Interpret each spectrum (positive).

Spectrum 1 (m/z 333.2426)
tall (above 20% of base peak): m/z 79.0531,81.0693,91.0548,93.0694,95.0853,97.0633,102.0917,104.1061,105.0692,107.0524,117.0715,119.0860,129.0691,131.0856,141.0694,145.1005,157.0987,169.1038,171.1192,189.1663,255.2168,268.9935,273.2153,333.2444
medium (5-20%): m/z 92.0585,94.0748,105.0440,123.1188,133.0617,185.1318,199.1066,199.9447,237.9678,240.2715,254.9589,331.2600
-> The ion is C21H33O3+. Observed at 3.7 min.

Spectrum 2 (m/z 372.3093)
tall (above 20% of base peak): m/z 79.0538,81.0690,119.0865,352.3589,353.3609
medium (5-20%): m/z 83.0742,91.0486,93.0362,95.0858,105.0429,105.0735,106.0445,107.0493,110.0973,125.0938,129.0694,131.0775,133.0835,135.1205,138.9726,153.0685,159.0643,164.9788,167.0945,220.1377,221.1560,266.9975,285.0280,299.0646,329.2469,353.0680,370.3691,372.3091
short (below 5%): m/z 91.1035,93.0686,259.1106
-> Tentative composition C21H42NO4+. This spectrum alone may not be enough to confirm it. Much of the strong signal is not assigned to this ion. Observed at 4.4 min.

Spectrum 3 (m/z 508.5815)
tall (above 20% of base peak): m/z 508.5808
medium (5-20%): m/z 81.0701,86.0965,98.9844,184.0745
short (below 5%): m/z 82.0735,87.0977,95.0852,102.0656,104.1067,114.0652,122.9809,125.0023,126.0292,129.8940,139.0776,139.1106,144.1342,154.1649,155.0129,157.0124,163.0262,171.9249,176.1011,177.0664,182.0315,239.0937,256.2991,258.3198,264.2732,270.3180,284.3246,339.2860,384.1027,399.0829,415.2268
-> By mass alone: 114.0652 C4H8N3O+, 104.1067 C5H14NO+, 95.0852 C7H11+, 86.0965 C5H12N+, 81.0701 C6H9+. No formula scored well. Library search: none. Observed at 4.6 min.

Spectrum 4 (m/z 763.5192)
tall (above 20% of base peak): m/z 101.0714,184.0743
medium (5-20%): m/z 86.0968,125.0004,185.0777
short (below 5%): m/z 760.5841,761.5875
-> By mass alone: 101.0714 C4H9N2O+, 86.0968 C5H12N+. No formula scored well. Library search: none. Observed at 5.9 min.

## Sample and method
Organism or sample type: Mus musculus
Acquired on: maXis
Preparation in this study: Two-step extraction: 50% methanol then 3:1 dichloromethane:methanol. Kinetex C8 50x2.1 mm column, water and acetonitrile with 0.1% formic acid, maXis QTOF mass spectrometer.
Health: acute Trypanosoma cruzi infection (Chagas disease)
Material: heart tissue
Study: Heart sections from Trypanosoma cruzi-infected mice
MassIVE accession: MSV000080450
